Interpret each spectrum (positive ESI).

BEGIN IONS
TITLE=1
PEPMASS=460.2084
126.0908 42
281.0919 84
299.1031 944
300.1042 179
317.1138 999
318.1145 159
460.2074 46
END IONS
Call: Best ion formula, uncertain: C23H30N3O7+. It comes off at 4.0 min.
Peak formulas, by exact mass: 460.2074 precursor; 317.1138 C16H17N2O5+; 299.1031 C16H15N2O4+; 281.0919 C16H13N2O3+; 126.0908 C7H12NO+

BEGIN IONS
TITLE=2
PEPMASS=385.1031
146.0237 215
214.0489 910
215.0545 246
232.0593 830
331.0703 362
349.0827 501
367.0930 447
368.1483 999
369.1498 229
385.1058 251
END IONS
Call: Best ion formula, uncertain: C19H17N2O7+. It comes off at 3.8 min.
Peak formulas, by exact mass: 385.1058 precursor; 367.0930 C19H15N2O6+ loss of H2O; 331.0703 C19H11N2O4+ loss of 3 H2O; 232.0593 C12H10NO4+; 214.0489 C12H8NO3+

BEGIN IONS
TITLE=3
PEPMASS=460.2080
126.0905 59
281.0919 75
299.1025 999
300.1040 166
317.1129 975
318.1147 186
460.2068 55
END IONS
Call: Best ion formula, uncertain: C23H30N3O7+. It comes off at 4.2 min.
Peak formulas, by exact mass: 460.2068 precursor; 317.1129 C16H17N2O5+; 299.1025 C16H15N2O4+; 281.0919 C16H13N2O3+; 126.0905 C7H12NO+

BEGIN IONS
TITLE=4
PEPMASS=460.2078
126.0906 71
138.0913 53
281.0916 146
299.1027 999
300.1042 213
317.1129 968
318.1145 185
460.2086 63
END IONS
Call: Best ion formula, uncertain: C23H30N3O7+. It comes off at 3.8 min.
Peak formulas, by exact mass: 460.2086 precursor; 317.1129 C16H17N2O5+; 299.1027 C16H15N2O4+; 281.0916 C16H13N2O3+; 138.0913 C8H12NO+; 126.0906 C7H12NO+

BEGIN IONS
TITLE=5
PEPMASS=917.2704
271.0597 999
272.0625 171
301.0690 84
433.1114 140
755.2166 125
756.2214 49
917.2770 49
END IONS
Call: Likely formula C43H49O22 ([M]+, ion C43H49O22+). It comes off at 4.2 min.
Candidates for C43H49O22 [M]+, with the chance of each: Pelargonidin 3-(4'''-feruloylrutinoside)-5-glucoside, COc1cc(C=CC(=O)OC2C(C)OC(OCC3OC(Oc4cc5c(OC6OC(CO)C(O)C(O)C6O)cc(O)cc5[o+]c4-c4ccc(O)cc4)C(O)C(O)C3O)C(O)C2O)ccc1O (0.27); something else (0.73)
Peak formulas, by exact mass: 917.2770 precursor; 755.2166 C37H39O17+; 433.1114 C21H21O10+; 301.0690 C16H13O6+; 271.0597 C15H11O5+

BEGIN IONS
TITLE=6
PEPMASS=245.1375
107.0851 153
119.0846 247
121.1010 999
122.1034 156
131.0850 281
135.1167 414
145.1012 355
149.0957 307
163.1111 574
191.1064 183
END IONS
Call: Likely formula C12H20O5 ([M+H]+, ion C12H21O5+). It comes off at 3.5 min.
Peak formulas, by exact mass: 191.1064 C12H15O2+ loss of 3 H2O; 163.1111 C11H15O+ loss of CH6O4; 149.0957 C10H13O+ loss of C2H8O4; 145.1012 C11H13+; 135.1167 C10H15+; 131.0850 C10H11+; 121.1010 C9H13+; 119.0846 C9H11+; 107.0851 C8H11+

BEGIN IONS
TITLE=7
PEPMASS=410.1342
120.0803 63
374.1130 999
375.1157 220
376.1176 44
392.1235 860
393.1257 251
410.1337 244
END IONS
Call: Best ion formula, uncertain: C21H20N3O6+. It comes off at 4.0 min.
Peak formulas, by exact mass: 410.1337 precursor; 392.1235 C21H18N3O5+ loss of H2O; 374.1130 C21H16N3O4+ loss of 2 H2O; 120.0803 C8H10N+

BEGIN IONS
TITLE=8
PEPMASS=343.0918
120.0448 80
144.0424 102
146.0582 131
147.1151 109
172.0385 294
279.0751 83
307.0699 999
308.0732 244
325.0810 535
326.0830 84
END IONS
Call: Likely formula C17H14N2O6 ([M+H]+, ion C17H15N2O6+). It comes off at 4.2 min.
Peak formulas, by exact mass: 325.0810 C17H13N2O5+ loss of H2O; 307.0699 C17H11N2O4+ loss of 2 H2O; 279.0751 C16H11N2O3+ loss of CH2O2 + H2O; 172.0385 C10H6NO2+; 120.0448 C7H6NO+

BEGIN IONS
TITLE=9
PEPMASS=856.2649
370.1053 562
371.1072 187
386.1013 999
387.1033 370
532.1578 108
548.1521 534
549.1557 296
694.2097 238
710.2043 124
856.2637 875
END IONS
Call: Best ion formula, uncertain: C41H46NO19+. It comes off at 4.4 min.
Peak formulas, by exact mass: 856.2637 precursor; 710.2043 C35H36NO15+; 694.2097 C35H36NO14+; 549.1557 C26H29O13+; 548.1521 C29H26NO10+; 532.1578 C29H26NO9+; 386.1013 C23H16NO5+; 370.1053 C23H16NO4+

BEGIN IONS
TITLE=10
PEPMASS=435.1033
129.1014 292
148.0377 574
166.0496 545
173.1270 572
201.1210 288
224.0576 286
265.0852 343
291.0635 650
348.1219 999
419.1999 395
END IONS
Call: Best ion formula, uncertain: C19H19N2O10+. A better scan would help confirm this. It comes off at 4.0 min.

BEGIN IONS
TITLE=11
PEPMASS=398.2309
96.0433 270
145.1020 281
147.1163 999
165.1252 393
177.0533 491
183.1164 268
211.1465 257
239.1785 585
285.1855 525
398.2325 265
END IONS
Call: Best ion formula, uncertain: C24H32NO4+. A better scan would help confirm this. It comes off at 3.8 min.
Peak formulas, by exact mass: 398.2325 precursor; 285.1855 C19H25O2+; 239.1785 C18H23+; 211.1465 C16H19+; 183.1164 C14H15+; 177.0533 C10H9O3+; 147.1163 C11H15+; 96.0433 C5H6NO+

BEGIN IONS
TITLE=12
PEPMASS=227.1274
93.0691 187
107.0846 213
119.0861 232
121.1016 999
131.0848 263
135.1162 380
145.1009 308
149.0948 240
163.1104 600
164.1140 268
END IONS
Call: Likely formula C12H18O4 ([M+H]+, ion C12H19O4+). It comes off at 3.5 min.
Candidates for C12H18O4 [M+H]+, with the chance of each: 12-hydroxyjasmonic acid, O=C(O)CC1CCC(=O)C1CC=CCCO (0.16); 5-[4-(5-oxooxolan-2-yl)butyl]oxolan-2-one, O=C1CCC(CCCCC2CCC(=O)O2)O1 (0.10); 3-(2-oxo-1-oxaspiro[4.5]decan-4-yl)propanoic acid, O=C(O)CCC1CC(=O)OC12CCCCC2 (0.03); something else (0.71)
Peak formulas, by exact mass: 163.1104 C11H15O+ loss of CH2O2 + H2O; 149.0948 C10H13O+ loss of C2H6O3; 145.1009 C11H13+ loss of CH6O4; 135.1162 C10H15+ loss of C2H4O4; 131.0848 C10H11+ loss of C2H8O4; 121.1016 C9H13+; 119.0861 C9H11+; 107.0846 C8H11+; 93.0691 C7H9+

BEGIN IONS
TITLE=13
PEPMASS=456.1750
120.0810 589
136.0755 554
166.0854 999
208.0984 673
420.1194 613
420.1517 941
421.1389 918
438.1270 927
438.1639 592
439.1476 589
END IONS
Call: Best ion formula, uncertain: C23H26N3O7+. It comes off at 4.4 min.
Peak formulas, by exact mass: 439.1476 C23H23N2O7+ loss of NH3; 438.1639 C23H24N3O6+ loss of H2O; 421.1389 C23H21N2O6+ loss of H2O + NH3; 420.1517 C23H22N3O5+ loss of 2 H2O; 208.0984 C14H12N2+•; 166.0854 C9H12NO2+; 136.0755 C8H10NO+; 120.0810 C8H10N+

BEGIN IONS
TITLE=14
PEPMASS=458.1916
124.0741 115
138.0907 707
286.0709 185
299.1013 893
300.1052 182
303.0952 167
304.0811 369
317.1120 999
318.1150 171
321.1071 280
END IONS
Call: Best ion formula, uncertain: C23H28N3O7+. It comes off at 3.7 min.
Peak formulas, by exact mass: 321.1071 C15H17N2O6+; 317.1120 C16H17N2O5+; 304.0811 C15H14NO6+; 303.0952 C15H15N2O5+; 299.1013 C16H15N2O4+; 286.0709 C15H12NO5+; 138.0907 C8H12NO+

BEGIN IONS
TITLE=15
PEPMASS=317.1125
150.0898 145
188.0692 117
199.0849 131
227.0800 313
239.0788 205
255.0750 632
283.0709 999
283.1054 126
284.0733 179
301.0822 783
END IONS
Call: Best ion formula, uncertain: C16H17N2O5+. It comes off at 4.2 min.
Candidates, with the chance of each: COc1cc(-c2ncc(C=CC(=O)O)cn2)cc(OC)c1OC as [M+H]+ (0.14); C[N+](C)(C)c1ccc2c(c1)Oc1c(O)c(O)cc(C(=O)O)c1N2 as [M]+ (0.04); COc1cc(C=CC(=O)O)cc(OC)c1Oc1ccc(N)cn1 as [M+H]+ (0.03); something else (0.79)
Peak formulas, by exact mass: 301.0822 C15H13N2O5+ loss of CH4; 283.0709 C15H11N2O4+ loss of CH6O; 255.0750 C14H11N2O3+ loss of C2H6O2; 239.0788 C11H13NO5+•; 227.0800 C13H11N2O2+ loss of C3H6O3; 199.0849 C12H11N2O+; 188.0692 C11H10NO2+

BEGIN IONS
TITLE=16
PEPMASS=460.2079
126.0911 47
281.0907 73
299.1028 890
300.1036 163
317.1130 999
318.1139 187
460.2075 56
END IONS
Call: Best ion formula, uncertain: C23H30N3O7+. It comes off at 4.1 min.
Peak formulas, by exact mass: 460.2075 precursor; 317.1130 C16H17N2O5+; 299.1028 C16H15N2O4+; 281.0907 C16H13N2O3+; 126.0911 C7H12NO+

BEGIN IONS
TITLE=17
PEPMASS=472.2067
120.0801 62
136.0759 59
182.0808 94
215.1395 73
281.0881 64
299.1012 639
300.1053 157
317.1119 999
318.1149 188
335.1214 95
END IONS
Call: Best ion formula, uncertain: C24H30N3O7+. It comes off at 3.9 min.
Peak formulas, by exact mass: 335.1214 C16H19N2O6+; 317.1119 C16H17N2O5+; 299.1012 C16H15N2O4+; 215.1395 C10H19N2O3+; 182.0808 C9H12NO3+; 136.0759 C8H10NO+; 120.0801 C8H10N+

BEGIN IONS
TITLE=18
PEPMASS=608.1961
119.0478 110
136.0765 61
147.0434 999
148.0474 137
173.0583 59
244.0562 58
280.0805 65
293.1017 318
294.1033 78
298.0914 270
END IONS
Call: Best ion formula, uncertain: C28H34NO14+. It comes off at 4.3 min.
Peak formulas, by exact mass: 298.0914 C13H16NO7+; 293.1017 C15H17O6+; 280.0805 C13H14NO6+; 173.0583 C11H9O2+; 147.0434 C9H7O2+; 119.0478 C8H7O+

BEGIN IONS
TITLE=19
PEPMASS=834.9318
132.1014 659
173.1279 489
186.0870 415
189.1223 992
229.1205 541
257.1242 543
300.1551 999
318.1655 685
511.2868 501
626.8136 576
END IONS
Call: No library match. Formula: undetermined. It comes off at 4.3 min.

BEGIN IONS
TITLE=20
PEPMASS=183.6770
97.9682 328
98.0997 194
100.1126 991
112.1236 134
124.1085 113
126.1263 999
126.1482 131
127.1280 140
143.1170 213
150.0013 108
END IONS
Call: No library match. Formula: undetermined. It comes off at 4.0 min.

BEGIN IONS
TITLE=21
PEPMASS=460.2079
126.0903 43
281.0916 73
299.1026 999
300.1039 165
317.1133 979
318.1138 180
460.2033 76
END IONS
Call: Best ion formula, uncertain: C23H30N3O7+. It comes off at 4.0 min.
Peak formulas, by exact mass: 460.2033 precursor; 317.1133 C16H17N2O5+; 299.1026 C16H15N2O4+; 281.0916 C16H13N2O3+; 126.0903 C7H12NO+

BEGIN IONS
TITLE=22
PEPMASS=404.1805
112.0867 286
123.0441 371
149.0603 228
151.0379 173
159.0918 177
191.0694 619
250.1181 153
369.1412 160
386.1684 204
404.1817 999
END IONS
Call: Best ion formula, uncertain: C20H26N3O6+. It comes off at 4.1 min.
Peak formulas, by exact mass: 404.1817 precursor; 386.1684 C20H24N3O5+ loss of H2O; 369.1412 C20H21N2O5+ loss of H2O + NH3; 250.1181 C12H16N3O3+; 191.0694 C11H11O3+; 159.0918 C10H11N2+; 151.0379 C8H7O3+; 123.0441 C7H7O2+; 112.0867 C5H10N3+

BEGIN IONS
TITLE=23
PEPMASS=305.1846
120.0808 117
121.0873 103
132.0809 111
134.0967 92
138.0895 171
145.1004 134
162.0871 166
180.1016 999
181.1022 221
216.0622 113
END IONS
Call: Best ion formula, uncertain: C17H25N2O3+. It comes off at 4.4 min.
Peak formulas, by exact mass: 180.1016 C10H14NO2+; 145.1004 C11H13+; 134.0967 C9H12N+; 132.0809 C9H10N+; 121.0873 C8H11N+•; 120.0808 C8H10N+

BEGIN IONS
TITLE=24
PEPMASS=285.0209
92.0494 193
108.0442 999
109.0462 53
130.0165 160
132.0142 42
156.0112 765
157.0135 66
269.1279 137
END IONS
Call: [M+H]+ of C10H9ClN4O2S, probably Sulfachloropyridazine, Nc1ccc(S(=O)(=O)Nc2ccc(Cl)nn2)cc1. Likely class: Benzene and substituted derivatives. It comes off at 3.6 min.
Candidates for C10H9ClN4O2S [M+H]+, with the chance of each: Sulfachloropyridazine, Nc1ccc(S(=O)(=O)Nc2ccc(Cl)nn2)cc1 (0.88); Sulfaclozine, Nc1ccc(S(=O)(=O)Nc2cncc(Cl)n2)cc1 (0.04); something else (0.08)
Peak formulas, by exact mass: 156.0112 C6H6NO2S+ (*S(=O)(=O)c1ccc(N)cc1); 130.0165 C4H5ClN3+ (*Nc1ccc(Cl)nn1); 108.0442 C6H6NO+; 92.0494 C6H6N+ (*c1ccc(N)cc1)

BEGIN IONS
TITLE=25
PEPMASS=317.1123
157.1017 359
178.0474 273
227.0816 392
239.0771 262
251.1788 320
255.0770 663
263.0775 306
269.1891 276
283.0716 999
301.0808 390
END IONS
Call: Best ion formula, uncertain: C16H17N2O5+. A better scan would help confirm this. It comes off at 4.3 min.

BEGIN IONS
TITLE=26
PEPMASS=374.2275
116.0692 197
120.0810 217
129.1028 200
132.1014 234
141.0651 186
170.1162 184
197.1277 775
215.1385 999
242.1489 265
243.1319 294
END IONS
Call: Best ion formula, uncertain: C17H32N3O6+. It comes off at 3.5 min.
Candidates for C17H31N3O6 [M+H]+, with the chance of each: CC(C)CC(NC(=O)C(CC(C)C)NC(=O)CCC(N)C(=O)O)C(=O)O (0.08); Glu-Ile-Leu, CCC(C)C(NC(=O)C(N)CCC(=O)O)C(=O)NC(CC(C)C)C(=O)O (0.08); Glu-Leu-Leu, CC(C)CC(NC(=O)C(CC(C)C)NC(=O)C(N)CCC(=O)O)C(=O)O (0.06); Glu-Leu-Ile, CCC(C)C(NC(=O)C(CC(C)C)NC(=O)C(N)CCC(=O)O)C(=O)O (0.05); something else (0.73)
Peak formulas, by exact mass: 243.1319 C11H19N2O4+; 242.1489 C11H20N3O3+; 215.1385 C10H19N2O3+; 197.1277 C10H17N2O2+; 170.1162 C9H16NO2+; 141.0651 C6H9N2O2+; 132.1014 C6H14NO2+; 129.1028 C6H13N2O+; 120.0810 C8H10N+

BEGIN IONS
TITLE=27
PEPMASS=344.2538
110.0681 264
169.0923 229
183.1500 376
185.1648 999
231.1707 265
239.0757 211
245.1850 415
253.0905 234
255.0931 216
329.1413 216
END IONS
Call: Best ion formula, uncertain: C17H34N3O4+. A better scan would help confirm this. It comes off at 3.7 min.

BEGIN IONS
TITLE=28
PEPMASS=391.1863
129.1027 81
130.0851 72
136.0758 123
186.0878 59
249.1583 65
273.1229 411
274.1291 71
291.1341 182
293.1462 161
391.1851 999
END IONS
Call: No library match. Formula: undetermined. By mass alone: 136.0758 C8H10NO+. Commonly read as 136.0758 (tyrosine immonium), though other structures fit. It comes off at 3.5 min.

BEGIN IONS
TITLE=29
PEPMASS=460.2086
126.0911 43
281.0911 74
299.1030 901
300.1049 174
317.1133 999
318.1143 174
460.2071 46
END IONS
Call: Best ion formula, uncertain: C23H30N3O7+. It comes off at 4.2 min.
Peak formulas, by exact mass: 460.2071 precursor; 317.1133 C16H17N2O5+; 299.1030 C16H15N2O4+; 281.0911 C16H13N2O3+; 126.0911 C7H12NO+

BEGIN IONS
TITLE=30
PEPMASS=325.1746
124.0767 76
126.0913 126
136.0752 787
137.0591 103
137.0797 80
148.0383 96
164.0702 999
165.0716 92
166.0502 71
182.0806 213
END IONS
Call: Best ion formula, uncertain: C16H25N2O5+. The call may need more than this one scan. It comes off at 3.8 min.
Peak formulas, by exact mass: 182.0806 C9H12NO3+; 166.0502 C8H8NO3+; 164.0702 C9H10NO2+; 148.0383 C8H6NO2+; 137.0591 C8H9O2+; 136.0752 C8H10NO+; 126.0913 C7H12NO+

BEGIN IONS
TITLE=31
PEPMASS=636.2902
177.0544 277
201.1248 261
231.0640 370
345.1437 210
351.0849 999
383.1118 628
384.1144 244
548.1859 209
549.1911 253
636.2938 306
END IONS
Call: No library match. Formula: undetermined. It comes off at 3.9 min.

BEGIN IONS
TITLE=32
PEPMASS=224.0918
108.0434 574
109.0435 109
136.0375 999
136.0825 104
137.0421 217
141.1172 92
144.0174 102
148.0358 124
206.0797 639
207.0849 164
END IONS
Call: Ion formula C11H14NO4+; adduct and structure open. Some main peaks are unassigned, so the spectrum may be mixed. It comes off at 4.0 min.

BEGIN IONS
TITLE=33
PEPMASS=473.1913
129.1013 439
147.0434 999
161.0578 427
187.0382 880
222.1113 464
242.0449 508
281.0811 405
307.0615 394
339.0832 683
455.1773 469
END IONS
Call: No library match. Formula: undetermined. It comes off at 3.4 min.

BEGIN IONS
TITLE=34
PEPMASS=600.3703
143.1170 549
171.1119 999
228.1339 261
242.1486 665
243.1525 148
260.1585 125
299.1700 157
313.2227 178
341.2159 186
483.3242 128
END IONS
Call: Likely formula C27H49N7O8 ([M+H]+, ion C27H50N7O8+). It comes off at 4.1 min.
Peak formulas, by exact mass: 313.2227 C15H29N4O3+; 242.1486 C11H20N3O3+; 228.1339 C10H18N3O3+; 171.1119 C8H15N2O2+; 143.1170 C7H15N2O+

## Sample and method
Listed for the study as a whole: Homo sapiens, Rattus norvegicus
Instrument: maXis
Preparation in this study: Stool extracts, C18 reversed-phase UHPLC, Bruker maXis Impact QTOF, positive polarity LC-MS/MS.
Method: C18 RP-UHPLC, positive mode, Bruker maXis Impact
Material: stool
Data set: Global Stool Dataset - C18-LC-MS/MS Positive polarity
Tags: Stool
Repository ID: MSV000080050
